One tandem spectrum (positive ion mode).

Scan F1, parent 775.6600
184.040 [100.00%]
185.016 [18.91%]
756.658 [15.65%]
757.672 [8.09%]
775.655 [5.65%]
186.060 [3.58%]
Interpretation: Tentative composition C44H90N2O6P+. What was isolated is the M+2 isotope of that ion. It comes off at 1361 s.

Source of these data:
Acquired on: LTQ Velos ETD
Run type: pooled QC
Method: LC-MS/MS lipidomics positive mode
Study: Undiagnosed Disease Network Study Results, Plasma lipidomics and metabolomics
